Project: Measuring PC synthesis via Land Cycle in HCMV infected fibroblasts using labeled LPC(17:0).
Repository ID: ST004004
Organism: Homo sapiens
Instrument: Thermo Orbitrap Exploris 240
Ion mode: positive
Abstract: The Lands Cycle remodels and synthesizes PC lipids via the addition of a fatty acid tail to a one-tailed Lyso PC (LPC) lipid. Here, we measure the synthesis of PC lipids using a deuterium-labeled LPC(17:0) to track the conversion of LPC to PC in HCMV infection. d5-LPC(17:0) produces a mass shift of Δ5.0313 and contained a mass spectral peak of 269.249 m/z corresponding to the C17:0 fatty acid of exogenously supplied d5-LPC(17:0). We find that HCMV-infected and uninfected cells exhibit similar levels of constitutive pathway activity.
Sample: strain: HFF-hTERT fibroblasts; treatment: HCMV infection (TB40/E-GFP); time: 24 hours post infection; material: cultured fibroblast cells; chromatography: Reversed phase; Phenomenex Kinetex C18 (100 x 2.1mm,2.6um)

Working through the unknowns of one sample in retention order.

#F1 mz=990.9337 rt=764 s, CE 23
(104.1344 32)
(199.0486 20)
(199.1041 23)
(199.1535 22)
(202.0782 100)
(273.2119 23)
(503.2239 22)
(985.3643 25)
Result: Ion formula probably C63H122NO6+. What was isolated is the M+2 isotope of that ion.

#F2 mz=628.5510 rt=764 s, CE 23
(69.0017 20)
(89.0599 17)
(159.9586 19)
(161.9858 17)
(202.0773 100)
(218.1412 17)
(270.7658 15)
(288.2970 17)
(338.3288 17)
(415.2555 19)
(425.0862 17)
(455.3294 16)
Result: Ion formula probably C37H74NO6+. This scan alone may not settle the call. Some main peaks are unassigned, so the spectrum may be mixed.

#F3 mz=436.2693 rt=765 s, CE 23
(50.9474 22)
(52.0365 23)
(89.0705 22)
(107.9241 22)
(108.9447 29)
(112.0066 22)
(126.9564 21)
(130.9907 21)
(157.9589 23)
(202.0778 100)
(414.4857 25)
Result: Ion formula probably C24H38NO6+. This ion alone may not settle the call. Some main peaks are unassigned, so the spectrum may be mixed.

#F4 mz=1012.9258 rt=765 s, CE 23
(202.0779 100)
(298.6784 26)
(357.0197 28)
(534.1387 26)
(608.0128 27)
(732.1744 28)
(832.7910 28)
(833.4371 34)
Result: Ion formula probably C65H122NO6+.

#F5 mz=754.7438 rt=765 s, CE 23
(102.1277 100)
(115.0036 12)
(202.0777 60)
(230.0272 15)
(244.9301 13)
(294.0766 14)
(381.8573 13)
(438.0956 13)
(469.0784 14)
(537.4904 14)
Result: Ion formula probably C51H96NO2+.

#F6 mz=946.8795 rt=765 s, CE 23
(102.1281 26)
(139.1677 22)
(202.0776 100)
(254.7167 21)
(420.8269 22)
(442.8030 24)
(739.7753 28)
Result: Ion formula probably C60H116NO6+.

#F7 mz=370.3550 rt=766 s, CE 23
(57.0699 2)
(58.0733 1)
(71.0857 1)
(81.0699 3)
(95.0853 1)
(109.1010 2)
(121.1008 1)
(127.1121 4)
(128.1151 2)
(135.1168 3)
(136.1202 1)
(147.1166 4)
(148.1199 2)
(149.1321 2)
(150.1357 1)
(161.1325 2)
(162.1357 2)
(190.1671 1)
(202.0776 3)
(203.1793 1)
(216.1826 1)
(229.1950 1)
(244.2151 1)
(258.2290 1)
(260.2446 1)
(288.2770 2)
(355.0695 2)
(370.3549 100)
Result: Composition C27H45+; not identified further. What was isolated is the M+1 isotope of that ion.

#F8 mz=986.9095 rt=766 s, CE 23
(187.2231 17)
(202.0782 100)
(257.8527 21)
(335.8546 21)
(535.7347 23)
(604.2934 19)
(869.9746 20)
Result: Ion formula probably C63H120NO6+. This scan alone may not settle the call.

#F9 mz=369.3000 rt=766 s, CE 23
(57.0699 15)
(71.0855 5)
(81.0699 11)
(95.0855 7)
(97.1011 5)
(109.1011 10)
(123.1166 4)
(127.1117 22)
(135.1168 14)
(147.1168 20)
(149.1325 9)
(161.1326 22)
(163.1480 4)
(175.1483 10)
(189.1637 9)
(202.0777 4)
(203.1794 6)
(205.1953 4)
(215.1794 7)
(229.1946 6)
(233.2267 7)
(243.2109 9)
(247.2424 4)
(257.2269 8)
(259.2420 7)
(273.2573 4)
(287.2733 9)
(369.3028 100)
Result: Ion formula probably C22H41O4+. Possibly formed in the source. The spectrum may be mixed.
Peak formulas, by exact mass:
369.3028 C22H41O4+ precursor
287.2733 C21H35+ loss of CH6O4
273.2573 C20H33+ loss of C2H8O4
259.2420 C19H31+
257.2269 C19H29+
247.2424 C18H31+
233.2267 C17H29+
205.1953 C15H25+
189.1637 C14H21+
175.1483 C13H19+
163.1480 C12H19+
161.1326 C12H17+
149.1325 C11H17+
147.1168 C11H15+
135.1168 C10H15+
127.1117 C8H15O+
123.1166 C9H15+
109.1011 C8H13+
97.1011 C7H13+
95.0855 C7H11+
81.0699 C6H9+
71.0855 C5H11+
57.0699 C4H9+

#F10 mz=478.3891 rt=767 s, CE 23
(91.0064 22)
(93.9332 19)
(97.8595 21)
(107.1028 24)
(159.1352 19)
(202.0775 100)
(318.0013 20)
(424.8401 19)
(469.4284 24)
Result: Ion formula probably C29H52NO4+. Some main peaks are unassigned, so the spectrum may be mixed. The spectrum may be mixed.

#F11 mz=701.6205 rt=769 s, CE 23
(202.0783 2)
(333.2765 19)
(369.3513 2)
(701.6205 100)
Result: A weak lead: CE 20:1, C47H82O2, [M+Na]+. This ion alone may not settle the call.
Peak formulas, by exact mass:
701.6205 C47H82NaO2+ precursor
369.3513 C27H45+
333.2765 C20H38NaO2+

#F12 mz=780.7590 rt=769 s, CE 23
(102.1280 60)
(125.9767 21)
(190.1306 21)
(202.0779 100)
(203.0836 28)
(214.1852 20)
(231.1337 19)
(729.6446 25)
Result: Ion formula probably C53H98NO2+.

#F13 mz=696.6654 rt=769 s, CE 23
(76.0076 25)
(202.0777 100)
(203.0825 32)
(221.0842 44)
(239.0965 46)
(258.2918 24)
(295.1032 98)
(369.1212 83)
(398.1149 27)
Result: Ion formula probably C47H86NO2+. This scan alone may not settle the call. Some main peaks are unassigned, so the spectrum may be mixed.

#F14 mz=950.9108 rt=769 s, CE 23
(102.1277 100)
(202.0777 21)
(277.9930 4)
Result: Ion formula probably C60H120NO6+.

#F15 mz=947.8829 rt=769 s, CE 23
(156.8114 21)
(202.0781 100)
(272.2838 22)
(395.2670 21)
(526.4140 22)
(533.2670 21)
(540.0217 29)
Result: Ion formula probably C60H116NO6+. What was isolated is the M+1 isotope of that ion.

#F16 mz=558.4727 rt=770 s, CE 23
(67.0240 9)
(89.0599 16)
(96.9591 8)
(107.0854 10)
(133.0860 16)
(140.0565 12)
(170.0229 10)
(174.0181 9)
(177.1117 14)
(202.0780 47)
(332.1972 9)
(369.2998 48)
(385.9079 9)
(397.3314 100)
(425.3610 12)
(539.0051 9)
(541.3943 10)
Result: Ion formula probably C32H64NO6+.
Peak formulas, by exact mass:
397.3314 C24H45O4+
369.2998 C22H41O4+
107.0854 C8H11+

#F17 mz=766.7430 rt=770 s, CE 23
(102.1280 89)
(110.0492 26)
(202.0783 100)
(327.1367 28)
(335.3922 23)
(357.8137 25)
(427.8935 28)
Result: Ion formula probably C52H96NO2+.

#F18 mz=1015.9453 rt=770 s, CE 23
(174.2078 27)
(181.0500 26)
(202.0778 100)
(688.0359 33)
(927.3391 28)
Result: Ion formula probably C65H124NO6+.

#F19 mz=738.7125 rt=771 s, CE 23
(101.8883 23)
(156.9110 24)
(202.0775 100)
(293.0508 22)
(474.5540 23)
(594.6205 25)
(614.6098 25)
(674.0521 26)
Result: Ion formula probably C50H92NO2+. This scan alone may not settle the call. Some main peaks are unassigned, so the spectrum may be mixed.
